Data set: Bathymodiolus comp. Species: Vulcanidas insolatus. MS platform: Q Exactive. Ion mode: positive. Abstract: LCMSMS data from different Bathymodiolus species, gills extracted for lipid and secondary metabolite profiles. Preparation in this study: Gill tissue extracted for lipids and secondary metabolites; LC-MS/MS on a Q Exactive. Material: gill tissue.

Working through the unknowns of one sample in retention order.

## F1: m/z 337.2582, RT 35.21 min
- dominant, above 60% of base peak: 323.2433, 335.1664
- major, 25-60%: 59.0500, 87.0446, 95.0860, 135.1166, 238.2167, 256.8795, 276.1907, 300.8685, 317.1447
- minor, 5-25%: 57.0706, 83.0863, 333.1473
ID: Fragments with one fitting formula: 95.0860 C7H11+, 87.0446 C4H7O2+, 83.0863 C6H11+.

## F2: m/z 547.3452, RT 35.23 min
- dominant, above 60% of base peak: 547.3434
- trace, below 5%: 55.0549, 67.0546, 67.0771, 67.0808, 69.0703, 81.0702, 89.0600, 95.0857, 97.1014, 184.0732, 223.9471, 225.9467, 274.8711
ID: Fragments with one fitting formula: 97.1014 C7H13+, 95.0857 C7H11+, 89.0600 C4H9O2+, 81.0702 C6H9+, 69.0703 C5H9+, 67.0546 C5H7+, 55.0549 C4H7+.

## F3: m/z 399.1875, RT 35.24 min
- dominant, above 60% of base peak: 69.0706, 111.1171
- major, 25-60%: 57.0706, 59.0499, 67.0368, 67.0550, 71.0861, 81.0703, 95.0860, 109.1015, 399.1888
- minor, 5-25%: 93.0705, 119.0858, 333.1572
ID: Fragments with one fitting formula: 119.0858 C9H11+, 111.1171 C8H15+, 109.1015 C8H13+, 95.0860 C7H11+, 93.0705 C7H9+, 81.0703 C6H9+, 71.0861 C5H11+, 69.0706 C5H9+, 67.0550 C5H7+, 59.0499 C3H7O+, 57.0706 C4H9+. Tentative formulas, best first: C17H27N4O7+, score 0.21.

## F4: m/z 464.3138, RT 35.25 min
- dominant, above 60% of base peak: 292.2994, 310.3106 [C20H40NO+]
- minor, 5-25%: 57.0707 [C4H9+], 59.0499 [C3H7O+], 71.0861 [C5H11+], 89.0599, 90.9769, 95.0858 [C7H11+], 293.3022, 312.8397, 339.2232, 385.2931, 390.2773 [C20H41NO4P+ (C3H6O2 lost)], 446.3029 [C23H45NO5P+ (H2O lost)]
ID: The ion is C23H47NO6P+. Class: Glycerophospholipids. Estimated probability 1.00.

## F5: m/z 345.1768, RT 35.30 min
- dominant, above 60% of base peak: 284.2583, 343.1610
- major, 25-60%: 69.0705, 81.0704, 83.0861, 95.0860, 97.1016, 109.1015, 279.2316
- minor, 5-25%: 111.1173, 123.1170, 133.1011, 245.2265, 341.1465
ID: Fragments with one fitting formula: 133.1011 C10H13+, 123.1170 C9H15+, 111.1173 C8H15+, 109.1015 C8H13+, 97.1016 C7H13+, 95.0860 C7H11+, 83.0861 C6H11+, 81.0704 C6H9+, 69.0705 C5H9+.

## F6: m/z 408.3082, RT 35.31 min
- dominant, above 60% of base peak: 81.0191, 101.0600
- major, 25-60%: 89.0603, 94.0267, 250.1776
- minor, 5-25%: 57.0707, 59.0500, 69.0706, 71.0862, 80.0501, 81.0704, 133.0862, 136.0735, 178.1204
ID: Fragments with one fitting formula: 133.0862 C6H13O3+, 101.0600 C5H9O2+, 89.0603 C4H9O2+, 81.0704 C6H9+, 80.0501 C5H6N+, 71.0862 C5H11+, 69.0706 C5H9+.

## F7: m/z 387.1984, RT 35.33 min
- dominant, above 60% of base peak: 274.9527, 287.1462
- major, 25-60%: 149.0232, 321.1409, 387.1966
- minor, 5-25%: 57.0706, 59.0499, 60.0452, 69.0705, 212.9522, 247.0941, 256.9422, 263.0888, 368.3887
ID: Fragments with one fitting formula: 69.0705 C5H9+, 60.0452 C2H6NO+.

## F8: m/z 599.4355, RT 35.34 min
- dominant, above 60% of base peak: 59.0500 [C3H7O+]
- minor, 5-25%: 57.0341 [C3H5O+], 89.0602 [C4H9O2+], 90.9769, 101.0599 [C5H9O2+], 104.1072, 115.0756 [C6H11O2+], 117.0913 [C6H13O2+]
- trace, below 5%: 57.0706 [C4H9+], 107.1046, 139.0150, 360.7755, 364.7834, 461.8987
ID: [M+H]+ of C30H62O11; a weak lead is CC(O)COC(C)COC(C)COC(C)COC(C)COCC(C)OCC(C)OCC(C)OCC(C)OCC(C)O or something close to it. Class: Organooxygen compounds. Estimated probability 0.52.
Ranked candidates for C30H62O11 [M+H]+: 30% PPG (10), CC(O)COC(C)COC(C)COC(C)COC(C)COC(C)COC(C)COC(C)COC(C)COC(C)CO | 13% CC(O)COC(C)COC(C)COC(C)COC(C)COCC(C)OCC(C)OCC(C)OCC(C)OCC(C)O | 57% something else

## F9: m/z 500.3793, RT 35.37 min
- dominant, above 60% of base peak: 59.0499 [C3H7O+]
- major, 25-60%: 117.0910 [C6H13O2+], 338.8002
- minor, 5-25%: 57.0344 [C3H5O+], 270.8771, 274.9526, 275.9567, 276.9487, 334.8060, 336.8030, 345.1741, 347.1753, 362.7823, 364.7800
ID: Likely PPG (8), CC(O)COC(C)COC(C)COC(C)COC(C)COC(C)COC(C)COC(C)CO (C24H50O9, [M+NH4]+). Class: Organooxygen compounds. This scan alone may not settle the call. Estimated probability 0.79.
Ranked candidates for C24H50O9 [M+NH4]+: 79% PPG (8), CC(O)COC(C)COC(C)COC(C)COC(C)COC(C)COC(C)COC(C)CO | 21% something else

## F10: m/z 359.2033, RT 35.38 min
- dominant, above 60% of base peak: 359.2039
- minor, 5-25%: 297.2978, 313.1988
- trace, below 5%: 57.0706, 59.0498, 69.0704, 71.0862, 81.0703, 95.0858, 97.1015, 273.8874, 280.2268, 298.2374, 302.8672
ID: Precursor loses CH2O2 to 313.1988. Fragments with one fitting formula: 97.1015 C7H13+, 95.0858 C7H11+, 81.0703 C6H9+, 71.0862 C5H11+, 69.0704 C5H9+, 59.0498 C3H7O+.

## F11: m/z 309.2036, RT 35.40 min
- dominant, above 60% of base peak: 59.0499 [C3H7O+], 309.2033 [C16H30NaO4+ precursor]
- minor, 5-25%: 111.0421 [C4H8NaO2+], 117.0911 [C6H13O2+], 221.1507, 294.8357
- trace, below 5%: 57.0343 [C3H5O+], 69.0705, 107.0492, 111.1169 [C8H15+], 149.0595, 181.0861, 232.8353, 260.8748
ID: [M+Na]+ of C16H30O4; best candidate, uncertain: 2,2,4-Trimethyl-1,3-pentadienol diisobutyrate, CC(C)C(=O)OCC(C)(C)C(OC(=O)C(C)C)C(C)C. Estimated probability 0.52.
Ranked candidates for C16H30O4 [M+Na]+: 52% 2,2,4-Trimethyl-1,3-pentadienol diisobutyrate, CC(C)C(=O)OCC(C)(C)C(OC(=O)C(C)C)C(C)C | 48% something else

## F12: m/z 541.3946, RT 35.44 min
- dominant, above 60% of base peak: 59.0500 [C3H7O+]
- minor, 5-25%: 57.0343 [C3H5O+], 89.0602 [C4H9O2+], 90.9772, 101.0600 [C5H9O2+], 117.0912 [C6H13O2+], 513.1029
- trace, below 5%: 57.0707, 115.0759, 133.0862 [C6H13O3+], 274.9536, 495.0913
ID: [M+H]+ of C27H56O10; probably PPG (9), CC(O)COC(C)COC(C)COC(C)COC(C)COC(C)COC(C)COC(C)COC(C)CO or a near isomer. Class: Organooxygen compounds. Estimated probability 0.76.
Ranked candidates for C27H56O10 [M+H]+: 36% PPG (9), CC(O)COC(C)COC(C)COC(C)COC(C)COC(C)COC(C)COC(C)COC(C)CO | 64% something else

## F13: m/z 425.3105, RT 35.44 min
- dominant, above 60% of base peak: 59.0499 [C3H7O+]
- minor, 5-25%: 57.0343 [C3H5O+], 57.0706 [C4H9+], 71.0862 [C5H11+], 101.0602 [C5H9O2+], 117.0912 [C6H13O2+], 365.1930
- trace, below 5%: 85.1017, 89.0601 [C4H9O2+ from *COC(C)CO], 115.0756, 175.1331, 266.2481, 274.9060, 411.2585
ID: Likely PPG (7), CC(O)COC(C)COC(C)COC(C)COC(C)COC(C)COC(C)CO (C21H44O8, [M+H]+). Class: Organooxygen compounds. Estimated probability 0.71.
Ranked candidates for C21H44O8 [M+H]+: 71% PPG (7), CC(O)COC(C)COC(C)COC(C)COC(C)COC(C)COC(C)CO | 29% something else

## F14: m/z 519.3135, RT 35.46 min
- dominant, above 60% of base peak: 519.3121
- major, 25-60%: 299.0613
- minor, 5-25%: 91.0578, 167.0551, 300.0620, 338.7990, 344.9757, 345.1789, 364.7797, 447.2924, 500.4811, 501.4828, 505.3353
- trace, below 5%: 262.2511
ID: Likely siloxane background ion. This scan alone may not settle the call. Estimated probability 0.93.

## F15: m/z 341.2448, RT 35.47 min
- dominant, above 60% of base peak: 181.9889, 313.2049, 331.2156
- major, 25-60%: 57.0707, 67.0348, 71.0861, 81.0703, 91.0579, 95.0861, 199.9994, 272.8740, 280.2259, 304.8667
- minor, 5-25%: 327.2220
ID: Tentative composition C21H34NaO2+. This ion alone may not settle the call.

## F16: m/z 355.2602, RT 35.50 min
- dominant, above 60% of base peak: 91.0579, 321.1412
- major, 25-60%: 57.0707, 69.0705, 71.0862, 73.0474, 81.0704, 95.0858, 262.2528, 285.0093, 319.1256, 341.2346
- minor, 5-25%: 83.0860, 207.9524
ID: Fragments with one fitting formula: 95.0858 C7H11+, 83.0860 C6H11+, 81.0704 C6H9+, 71.0862 C5H11+, 69.0705 C5H9+.

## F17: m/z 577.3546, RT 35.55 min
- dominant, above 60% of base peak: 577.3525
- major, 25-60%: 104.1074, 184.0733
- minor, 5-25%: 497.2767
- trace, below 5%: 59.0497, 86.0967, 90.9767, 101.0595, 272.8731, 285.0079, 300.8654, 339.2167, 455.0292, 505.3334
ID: Fragments with one fitting formula: 104.1074 C5H14NO+, 86.0967 C5H12N+, 59.0497 C3H7O+.

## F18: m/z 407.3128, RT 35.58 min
- dominant, above 60% of base peak: 407.3131 [C23H44NaO4+ precursor]
- major, 25-60%: 81.0190 [CH5O4+], 89.0601, 129.0524 [C4H10NaO3+], 250.1781, 302.8665
- minor, 5-25%: 57.0705 [C4H9+], 59.0498 [C3H7O+], 80.0499, 254.8817, 256.8789, 258.8775, 301.1416, 338.8014
ID: Probably MG 20:1, C23H44O4, as [M+Na]+. This ion alone may not settle the call. Estimated probability 0.85.

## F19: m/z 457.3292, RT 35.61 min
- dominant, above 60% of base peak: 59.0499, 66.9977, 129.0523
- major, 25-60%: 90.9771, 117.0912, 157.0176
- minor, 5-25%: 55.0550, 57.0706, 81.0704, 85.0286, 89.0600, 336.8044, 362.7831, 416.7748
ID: Fragments with one fitting formula: 117.0912 C6H13O2+, 89.0600 C4H9O2+, 85.0286 C4H5O2+, 81.0704 C6H9+, 57.0706 C4H9+.

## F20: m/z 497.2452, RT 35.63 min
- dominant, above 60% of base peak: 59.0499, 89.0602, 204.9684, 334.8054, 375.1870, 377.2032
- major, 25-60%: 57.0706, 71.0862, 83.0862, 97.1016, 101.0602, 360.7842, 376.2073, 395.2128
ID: Fragments with one fitting formula: 101.0602 C5H9O2+, 97.1016 C7H13+, 89.0602 C4H9O2+, 83.0862 C6H11+, 71.0862 C5H11+, 59.0499 C3H7O+.

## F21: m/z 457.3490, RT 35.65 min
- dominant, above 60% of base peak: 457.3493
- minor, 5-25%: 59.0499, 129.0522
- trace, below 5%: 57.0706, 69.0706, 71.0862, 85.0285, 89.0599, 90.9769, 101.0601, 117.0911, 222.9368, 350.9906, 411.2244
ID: Fragments with one fitting formula: 117.0911 C6H13O2+, 101.0601 C5H9O2+, 89.0599 C4H9O2+, 85.0285 C4H5O2+, 71.0862 C5H11+, 69.0706 C5H9+, 57.0706 C4H9+.

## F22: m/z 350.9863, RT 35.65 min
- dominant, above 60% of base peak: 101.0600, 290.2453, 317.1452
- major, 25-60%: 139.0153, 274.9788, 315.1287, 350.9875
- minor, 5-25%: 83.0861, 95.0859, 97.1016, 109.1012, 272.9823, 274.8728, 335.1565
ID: Fragments with one fitting formula: 109.1012 C8H13+, 101.0600 C5H9O2+, 97.1016 C7H13+, 95.0859 C7H11+, 83.0861 C6H11+.

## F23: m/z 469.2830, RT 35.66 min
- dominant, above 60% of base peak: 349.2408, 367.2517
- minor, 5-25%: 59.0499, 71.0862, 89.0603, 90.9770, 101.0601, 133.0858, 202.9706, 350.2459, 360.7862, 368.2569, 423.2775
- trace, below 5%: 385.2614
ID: Fragments with one fitting formula: 101.0601 C5H9O2+, 89.0603 C4H9O2+, 71.0862 C5H11+, 59.0499 C3H7O+. Tentative formulas, best first: C22H45O8S+, score 0.21.

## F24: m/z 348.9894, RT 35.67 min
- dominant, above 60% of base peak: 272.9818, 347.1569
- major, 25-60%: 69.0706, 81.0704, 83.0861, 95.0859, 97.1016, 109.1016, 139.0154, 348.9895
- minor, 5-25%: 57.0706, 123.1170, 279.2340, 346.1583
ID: Tentative composition C9H18Cl3NaO4P+.

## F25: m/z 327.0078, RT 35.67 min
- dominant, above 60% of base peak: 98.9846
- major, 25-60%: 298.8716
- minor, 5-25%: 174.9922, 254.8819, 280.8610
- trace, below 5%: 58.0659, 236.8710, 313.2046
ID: Tentative composition C9H19Cl3O4P+.

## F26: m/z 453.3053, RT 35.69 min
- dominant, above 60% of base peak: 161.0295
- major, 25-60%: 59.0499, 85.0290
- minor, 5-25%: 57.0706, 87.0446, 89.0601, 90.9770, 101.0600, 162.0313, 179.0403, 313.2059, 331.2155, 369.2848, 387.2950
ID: Fragments with one fitting formula: 101.0600 C5H9O2+, 89.0601 C4H9O2+, 87.0446 C4H7O2+, 85.0290 C4H5O2+, 57.0706 C4H9+.

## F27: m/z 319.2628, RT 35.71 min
- dominant, above 60% of base peak: 121.1013 [C9H13+], 260.8747, 290.8398, 319.2625 [C21H35O2+ precursor]
- major, 25-60%: 81.0704 [C6H9+], 95.0860 [C7H11+], 107.0859 [C8H11+], 109.1015 [C8H13+], 135.1169 [C10H15+], 149.1324 [C11H17+], 163.1481 [C12H19+], 177.1638 [C13H21+], 304.8649
- minor, 5-25%: 123.1170 [C9H15+]
ID: The ion is C21H35O2+. Estimated probability 0.96.

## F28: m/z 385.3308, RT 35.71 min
- dominant, above 60% of base peak: 59.0499 [C3H7O+], 81.0704 [C6H9+], 83.0860 [C6H11+], 95.0860 [C7H11+], 97.1016 [C7H13+], 121.1014 [C9H13+], 135.1168 [C10H15+], 319.1422
- major, 25-60%: 57.0707 [C4H9+], 69.0705 [C5H9+], 109.1015 [C8H13+], 275.2727, 293.2839 [C20H37O+ (C3H8O3 lost)], 367.3208 [C23H43O3+ (H2O lost)]
ID: The ion is C23H45O4+. Class: Glycerolipids. Estimated probability 1.00.

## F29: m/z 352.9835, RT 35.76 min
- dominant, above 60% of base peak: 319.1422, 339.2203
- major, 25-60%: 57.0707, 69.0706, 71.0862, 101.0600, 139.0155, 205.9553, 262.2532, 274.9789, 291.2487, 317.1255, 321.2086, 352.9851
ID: Fragments with one fitting formula: 101.0600 C5H9O2+, 71.0862 C5H11+, 69.0706 C5H9+.
